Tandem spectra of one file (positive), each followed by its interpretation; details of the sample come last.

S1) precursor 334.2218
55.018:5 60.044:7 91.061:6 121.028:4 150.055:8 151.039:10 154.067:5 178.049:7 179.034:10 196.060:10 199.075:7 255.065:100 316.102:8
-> Fragments with one fitting formula: 60.044 C2H6NO+, 55.018 C3H3O+. Eluted at 4.5 min.

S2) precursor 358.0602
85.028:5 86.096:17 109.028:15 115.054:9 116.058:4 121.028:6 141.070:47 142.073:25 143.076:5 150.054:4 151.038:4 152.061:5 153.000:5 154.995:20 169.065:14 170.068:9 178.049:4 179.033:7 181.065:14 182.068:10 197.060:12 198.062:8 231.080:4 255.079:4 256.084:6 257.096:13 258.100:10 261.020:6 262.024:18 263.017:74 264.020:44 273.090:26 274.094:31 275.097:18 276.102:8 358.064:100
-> Likely metal adduct ion. (p = 0.66). Eluted at 4.4 min.

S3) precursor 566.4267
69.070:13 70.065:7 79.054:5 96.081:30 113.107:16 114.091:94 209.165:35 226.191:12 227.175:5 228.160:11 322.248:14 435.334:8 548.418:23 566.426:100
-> Tentative composition C30H56N5O5+. (p = 0.59). Eluted at 4.3 min.
Fragment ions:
  69.070 C5H9+
  70.065 C4H8N+
  79.054 C6H7+
  96.081 C6H10N+
  113.107 C6H13N2+
  114.091 C6H12NO+
  209.165 C12H21N2O+
  226.191 C12H24N3O+
  227.175 C12H23N2O2+
  228.160 C12H22NO3+
  322.248 C18H32N3O2+
  548.418 C30H54N5O4+ (H2O lost)
  566.426 C30H56N5O5+ precursor
Possible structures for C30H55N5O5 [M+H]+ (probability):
  0.48 O=C1CCCCCNC(=O)CCCCCNC(=O)CCCCCNC(=O)CCCCCNC(=O)CCCCCN1
  0.52 none of these

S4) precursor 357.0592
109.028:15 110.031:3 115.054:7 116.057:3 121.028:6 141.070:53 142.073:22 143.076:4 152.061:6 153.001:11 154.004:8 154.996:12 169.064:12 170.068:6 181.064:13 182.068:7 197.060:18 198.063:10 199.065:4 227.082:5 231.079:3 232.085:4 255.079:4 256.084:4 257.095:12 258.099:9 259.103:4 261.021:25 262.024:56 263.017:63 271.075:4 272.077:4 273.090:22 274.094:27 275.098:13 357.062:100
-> Probably not a sample metabolite as such: calcium adduct ion, CaC13H16N3O5Na+. (p = 0.52). Eluted at 4.4 min.

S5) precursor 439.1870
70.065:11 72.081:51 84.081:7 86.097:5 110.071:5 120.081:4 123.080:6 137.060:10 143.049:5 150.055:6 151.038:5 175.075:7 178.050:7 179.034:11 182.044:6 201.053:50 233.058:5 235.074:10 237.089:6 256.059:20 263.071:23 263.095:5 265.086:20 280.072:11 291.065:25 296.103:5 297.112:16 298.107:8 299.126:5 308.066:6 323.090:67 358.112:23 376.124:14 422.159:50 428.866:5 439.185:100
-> Tentative composition C24H27N2O6+. This scan alone may not settle the call. (p = 0.65). Eluted at 4.3 min.
Fragment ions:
  70.065 C4H8N+
  72.081 C4H10N+
  84.081 C5H10N+
  86.097 C5H12N+
  120.081 C8H10N+
  123.080 C8H11O+
  137.060 C8H9O2+
  143.049 C10H7O+
  150.055 C8H8NO2+
  151.038 C8H7O3+
  175.075 C11H11O2+
  178.050 C9H8NO3+
  179.034 C9H7O4+
  182.044 C8H8NO4+
  235.074 C16H11O2+
  256.059 C14H10NO4+
  265.086 C17H13O3+
  280.072 C17H12O4+•
  291.065 C18H11O4+
  297.112 C18H17O4+
  298.107 C17H16NO4+
  299.126 C18H19O4+
  323.090 C19H15O5+
  422.159 C24H24NO6+ (NH3 lost)
  439.185 C24H27N2O6+ precursor

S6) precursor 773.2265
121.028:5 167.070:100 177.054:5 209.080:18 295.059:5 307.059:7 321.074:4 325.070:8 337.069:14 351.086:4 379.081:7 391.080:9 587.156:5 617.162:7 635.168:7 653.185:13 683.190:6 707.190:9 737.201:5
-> C37H41O18+; most likely C37H40O18 as [M+H]+. No structure assigned. Likely class: Flavonoids. (p = 0.87). Eluted at 4.3 min.
Fragment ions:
  121.028 C7H5O2+
  167.070 C9H11O3+
  177.054 C10H9O3+
  209.080 C11H13O4+
  295.059 C17H11O5+
  307.059 C18H11O5+
  321.074 C19H13O5+
  325.070 C18H13O6+
  351.086 C20H15O6+
  379.081 C21H15O7+
  391.080 C22H15O7+
  653.185 C33H33O14+

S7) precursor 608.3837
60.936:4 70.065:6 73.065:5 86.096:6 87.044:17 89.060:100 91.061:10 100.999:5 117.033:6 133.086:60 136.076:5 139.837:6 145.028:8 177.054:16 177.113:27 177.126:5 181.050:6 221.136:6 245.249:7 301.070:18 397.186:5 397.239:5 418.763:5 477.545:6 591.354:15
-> Likely HO-PEG13-OH, OCCOCCOCCOCCOCCOCCOCCOCCOCCOCCOCCOCCOCCO (C26H54O14, [M+NH4]+). Likely class: Organooxygen compounds. (p = 0.81). Eluted at 4.4 min.
Fragment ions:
  73.065 C4H9O+
  87.044 C4H7O2+
  89.060 C4H9O2+ (piece *CCOCCO)
  117.033 C8H5O+
  133.086 C6H13O3+ (piece *CCOCCOCCO)
  145.028 C9H5O2+
  177.054 C10H9O3+
  181.050 C9H9O4+
Possible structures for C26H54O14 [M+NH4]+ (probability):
  0.81 HO-PEG13-OH, OCCOCCOCCOCCOCCOCCOCCOCCOCCOCCOCCOCCOCCO
  0.19 none of these

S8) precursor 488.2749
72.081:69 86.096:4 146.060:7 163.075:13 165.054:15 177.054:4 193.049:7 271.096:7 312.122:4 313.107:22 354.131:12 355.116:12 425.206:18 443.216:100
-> Tentative composition C26H38N3O6+. This ion alone may not settle the call. (p = 0.57). Eluted at 4.4 min.
Fragment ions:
  72.081 C4H10N+
  86.096 C5H12N+
  146.060 C9H8NO+
  163.075 C10H11O2+
  165.054 C9H9O3+
  177.054 C10H9O3+
  193.049 C10H9O4+
  271.096 C16H15O4+
  312.122 C18H18NO4+
  313.107 C18H17O5+
  425.206 C24H29N2O5+ (C2H9NO lost)
  443.216 C24H31N2O6+ (C2H7N lost)

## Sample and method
Source: Mus musculus
Instrument: Q Exactive
Sample: material: feces; extract: 70% methanol; genotype: Baat knockout
Study: BAAT knockout mouse metabolome
Keywords: Mouse, bile acid, BAAT
Repository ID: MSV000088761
